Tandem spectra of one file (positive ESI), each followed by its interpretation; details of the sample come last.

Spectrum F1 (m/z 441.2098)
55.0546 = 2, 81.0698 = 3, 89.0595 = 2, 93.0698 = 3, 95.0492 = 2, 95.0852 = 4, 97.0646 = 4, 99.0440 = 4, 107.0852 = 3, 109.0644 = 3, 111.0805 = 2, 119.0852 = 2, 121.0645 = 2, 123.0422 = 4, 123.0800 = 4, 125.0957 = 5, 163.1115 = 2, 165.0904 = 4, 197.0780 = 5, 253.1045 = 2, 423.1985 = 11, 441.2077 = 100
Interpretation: Ranked ion formulas (unconfirmed): C20H34NaO9+, score 0.58. The first would be C20H34O9 as [M+Na]+. Under C20H34NaO9+: main product ions: 423.1985 C20H32NaO8+, 253.1045 C11H18NaO5+, 197.0780 C8H14NaO4+, 165.0904 C10H13O2+, 163.1115 C11H15O+, 123.0422 C5H8NaO2+, 121.0645 C8H9O+, 119.0852 C9H11+, 111.0805 C7H11O+, 109.0644 C7H9O+, 107.0852 C8H11+, 99.0440 C5H7O2+, 97.0646 C6H9O+, 95.0852 C7H11+, 95.0492 C6H7O+, 93.0698 C7H9+, 89.0595 C4H9O2+, 81.0698 C6H9+, 55.0546 C4H7+. RT 228 s.

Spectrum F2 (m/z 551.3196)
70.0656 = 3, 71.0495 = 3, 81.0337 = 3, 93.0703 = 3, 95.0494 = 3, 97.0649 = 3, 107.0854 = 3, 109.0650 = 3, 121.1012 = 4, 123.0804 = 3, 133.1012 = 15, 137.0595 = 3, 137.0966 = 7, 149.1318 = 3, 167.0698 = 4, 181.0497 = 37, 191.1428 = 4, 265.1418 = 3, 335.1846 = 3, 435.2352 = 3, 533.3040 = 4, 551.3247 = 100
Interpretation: By mass alone: 137.0966 C9H13O+, 133.1012 C10H13+, 121.1012 C9H13+, 109.0650 C7H9O+, 107.0854 C8H11+, 97.0649 C6H9O+, 95.0494 C6H7O+, 93.0703 C7H9+, 81.0337 C5H5O+, 71.0495 C4H7O+, 70.0656 C4H8N+. RT 226 s.

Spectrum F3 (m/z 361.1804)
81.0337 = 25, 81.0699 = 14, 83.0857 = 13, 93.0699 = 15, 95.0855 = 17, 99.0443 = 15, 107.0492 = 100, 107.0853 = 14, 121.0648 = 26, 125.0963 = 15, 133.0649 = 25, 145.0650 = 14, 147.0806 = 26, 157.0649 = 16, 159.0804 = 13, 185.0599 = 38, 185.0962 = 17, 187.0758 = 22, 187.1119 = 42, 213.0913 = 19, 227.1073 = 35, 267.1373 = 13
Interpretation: By mass alone: 121.0648 C8H9O+, 107.0853 C8H11+, 107.0492 C7H7O+, 99.0443 C5H7O2+, 95.0855 C7H11+, 93.0699 C7H9+, 83.0857 C6H11+, 81.0699 C6H9+, 81.0337 C5H5O+. Ranked ion formulas (unconfirmed): C24H25O3+, score 0.46. RT 229 s.

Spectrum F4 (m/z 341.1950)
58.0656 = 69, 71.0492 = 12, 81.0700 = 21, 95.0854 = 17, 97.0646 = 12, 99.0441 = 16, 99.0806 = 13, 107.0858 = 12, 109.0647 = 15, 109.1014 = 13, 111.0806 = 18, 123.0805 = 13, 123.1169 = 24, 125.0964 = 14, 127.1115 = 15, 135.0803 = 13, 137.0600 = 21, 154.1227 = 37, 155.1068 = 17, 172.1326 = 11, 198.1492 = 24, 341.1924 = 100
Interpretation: By mass alone: 155.1068 C9H15O2+, 154.1227 C9H16NO+, 137.0600 C8H9O2+, 135.0803 C9H11O+, 127.1115 C8H15O+, 123.1169 C9H15+, 111.0806 C7H11O+, 109.1014 C8H13+, 109.0647 C7H9O+, 107.0858 C8H11+, 99.0806 C6H11O+, 99.0441 C5H7O2+, 97.0646 C6H9O+, 95.0854 C7H11+, 81.0700 C6H9+, 71.0492 C4H7O+, 58.0656 C3H8N+. RT 230 s.

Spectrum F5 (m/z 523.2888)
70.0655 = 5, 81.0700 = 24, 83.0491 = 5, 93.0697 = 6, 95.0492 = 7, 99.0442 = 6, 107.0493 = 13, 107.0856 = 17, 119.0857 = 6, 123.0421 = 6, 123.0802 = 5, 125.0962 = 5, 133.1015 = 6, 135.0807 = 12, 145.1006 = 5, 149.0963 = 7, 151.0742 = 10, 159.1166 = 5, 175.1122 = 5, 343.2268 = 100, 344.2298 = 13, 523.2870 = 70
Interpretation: Mass differences fit C6H12O6 to 343.2268. By mass alone: 149.0963 C10H13O+, 145.1006 C11H13+, 135.0807 C9H11O+, 133.1015 C10H13+, 119.0857 C9H11+, 107.0856 C8H11+, 107.0493 C7H7O+, 99.0442 C5H7O2+, 95.0492 C6H7O+, 93.0697 C7H9+, 81.0700 C6H9+, 70.0655 C4H8N+. RT 227 s.

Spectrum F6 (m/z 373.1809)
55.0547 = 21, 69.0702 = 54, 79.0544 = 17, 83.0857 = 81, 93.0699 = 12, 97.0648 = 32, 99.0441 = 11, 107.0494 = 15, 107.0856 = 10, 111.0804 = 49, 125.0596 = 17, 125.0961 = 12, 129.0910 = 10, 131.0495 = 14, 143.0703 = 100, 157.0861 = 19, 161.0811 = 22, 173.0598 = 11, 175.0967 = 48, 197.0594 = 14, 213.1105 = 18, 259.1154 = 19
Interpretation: By mass alone: 161.0811 C7H13O4+, 157.0861 C8H13O3+, 143.0703 C7H11O3+, 129.0910 C7H13O2+, 125.0596 C7H9O2+, 111.0804 C7H11O+, 107.0856 C8H11+, 107.0494 C7H7O+, 99.0441 C5H7O2+, 97.0648 C6H9O+, 93.0699 C7H9+, 83.0857 C6H11+, 79.0544 C6H7+, 69.0702 C5H9+, 55.0547 C4H7+. RT 229 s.

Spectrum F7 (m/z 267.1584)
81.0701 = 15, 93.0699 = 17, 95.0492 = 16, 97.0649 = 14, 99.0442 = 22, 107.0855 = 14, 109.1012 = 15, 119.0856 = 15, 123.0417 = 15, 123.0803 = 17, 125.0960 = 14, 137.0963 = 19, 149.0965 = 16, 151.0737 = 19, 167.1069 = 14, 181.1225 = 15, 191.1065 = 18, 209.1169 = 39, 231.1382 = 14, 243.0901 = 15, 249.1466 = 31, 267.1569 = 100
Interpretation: Mass differences fit 2 H2O to 231.1382. By mass alone: 149.0965 C10H13O+, 137.0963 C9H13O+, 119.0856 C9H11+, 109.1012 C8H13+, 107.0855 C8H11+, 99.0442 C5H7O2+, 97.0649 C6H9O+, 95.0492 C6H7O+, 93.0699 C7H9+, 81.0701 C6H9+. RT 224 s.

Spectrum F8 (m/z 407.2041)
99.0441 = 2, 109.0648 = 2, 123.0417 = 3 [C5H8NaO2+], 123.0805 = 2, 125.0965 = 2, 165.0909 = 2, 167.0679 = 2, 207.0993 = 2, 230.1544 = 2, 233.1151 = 5 [C12H18NaO3+ (C8H14O4 lost)], 248.1643 = 7, 249.1677 = 2, 251.1254 = 51 [C12H20NaO4+ (C8H12O3 lost)], 252.1290 = 4, 265.1404 = 3 [C13H22NaO4+ (C7H10O3 lost)], 291.1555 = 2, 293.1357 = 7 [C14H22NaO5+ (C6H10O2 lost)], 389.1931 = 10 [C20H30NaO6+ (H2O lost)], 407.2021 = 100 [C20H32NaO7+ precursor]
Interpretation: C20H32NaO7+; most likely C20H32O7 as [M+Na]+. No structure assigned. This scan alone may not settle the call. RT 227 s.

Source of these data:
Instrument: Q Exactive
Run type: blank
Method: C18 RP-UHPLC Q Exactive positive
Title: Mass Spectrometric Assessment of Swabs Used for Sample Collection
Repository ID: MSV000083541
